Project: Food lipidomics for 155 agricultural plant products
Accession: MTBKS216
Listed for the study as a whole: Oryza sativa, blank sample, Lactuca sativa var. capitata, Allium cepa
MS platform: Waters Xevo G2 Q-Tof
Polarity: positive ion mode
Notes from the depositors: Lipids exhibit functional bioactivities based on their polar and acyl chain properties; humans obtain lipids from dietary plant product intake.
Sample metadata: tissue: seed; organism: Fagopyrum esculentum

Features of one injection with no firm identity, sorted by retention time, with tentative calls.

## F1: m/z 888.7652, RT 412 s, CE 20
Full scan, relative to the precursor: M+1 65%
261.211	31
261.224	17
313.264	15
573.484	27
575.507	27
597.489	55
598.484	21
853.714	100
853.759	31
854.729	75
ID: Best ion formula, uncertain: C55H102NO7+. Confidence 0.53.
Peak formulas, by exact mass: 573.484 C37H65O4+; 575.507 C37H67O4+; 854.729 C54H96NO6+ loss of CH6O

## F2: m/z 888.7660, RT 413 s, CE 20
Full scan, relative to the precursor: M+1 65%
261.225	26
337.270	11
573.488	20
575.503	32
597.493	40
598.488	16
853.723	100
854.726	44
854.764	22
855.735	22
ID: Best ion formula, uncertain: C55H102NO7+. Likely class: Glycerolipids. A better scan would help confirm this. Confidence 0.84.
Peak formulas, by exact mass: 573.488 C37H65O4+; 575.503 C37H67O4+; 853.723 C55H97O6+ loss of H2O + NH3

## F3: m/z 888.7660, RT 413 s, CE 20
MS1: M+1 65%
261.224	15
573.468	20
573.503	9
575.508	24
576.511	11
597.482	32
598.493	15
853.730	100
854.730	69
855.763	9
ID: The ion is C55H102NO7+. Likely class: Glycerolipids. A better scan would help confirm this. Confidence 0.96.
Peak formulas, by exact mass: 573.468 C33H65O7+; 575.508 C37H67O4+; 853.730 C55H97O6+ loss of H2O + NH3; 854.730 C54H96NO6+ loss of CH6O

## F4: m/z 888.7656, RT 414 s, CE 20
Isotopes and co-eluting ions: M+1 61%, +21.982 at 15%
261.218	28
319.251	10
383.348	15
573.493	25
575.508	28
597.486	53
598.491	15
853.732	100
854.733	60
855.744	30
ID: Ion C55H102NO7+, likely [M+NH4]+ of C55H98O7; structure open. Likely class: Glycerolipids. Confidence 0.89.
Peak formulas, by exact mass: 573.493 C37H65O4+; 575.508 C37H67O4+; 853.732 C55H97O6+ loss of H2O + NH3

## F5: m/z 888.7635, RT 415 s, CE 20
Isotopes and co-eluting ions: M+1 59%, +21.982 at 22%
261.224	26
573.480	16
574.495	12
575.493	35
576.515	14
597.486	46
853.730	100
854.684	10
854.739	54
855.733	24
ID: The ion is C55H102NO7+. Likely class: Glycerolipids. A better scan would help confirm this. Confidence 0.96.
Peak formulas, by exact mass: 261.224 C18H29O+; 575.493 C33H67O7+; 576.515 C33H70NO6+; 853.730 C55H97O6+ loss of H2O + NH3

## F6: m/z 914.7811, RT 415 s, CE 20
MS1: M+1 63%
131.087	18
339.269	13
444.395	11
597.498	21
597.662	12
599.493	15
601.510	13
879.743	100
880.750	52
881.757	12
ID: Best ion formula, uncertain: C57H104NO7+. Confidence 0.53.
Peak formulas, by exact mass: 131.087 C10H11+; 339.269 C24H35O+; 599.493 C35H67O7+; 879.743 C57H99O6+ loss of H2O + NH3

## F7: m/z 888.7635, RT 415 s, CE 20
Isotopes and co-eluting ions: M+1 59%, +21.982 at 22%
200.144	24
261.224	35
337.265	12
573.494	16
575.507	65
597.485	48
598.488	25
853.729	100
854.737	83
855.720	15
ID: Best ion formula, uncertain: C55H102NO7+. Likely class: Glycerolipids. A better scan would help confirm this. Confidence 0.84.
Peak formulas, by exact mass: 200.144 C14H18N+; 261.224 C18H29O+; 575.507 C37H67O4+; 853.729 C55H97O6+ loss of H2O + NH3

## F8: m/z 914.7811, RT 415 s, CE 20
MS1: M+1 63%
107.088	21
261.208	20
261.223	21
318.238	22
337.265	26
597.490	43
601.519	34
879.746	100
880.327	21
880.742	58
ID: Best ion formula, uncertain: C57H104NO7+. Confidence 0.64.
Peak formulas, by exact mass: 261.208 C14H29O4+; 261.223 C18H29O+; 597.490 C39H65O4+; 601.519 C39H69O4+; 879.746 C57H99O6+ loss of H2O + NH3; 880.742 C56H98NO6+ loss of CH6O
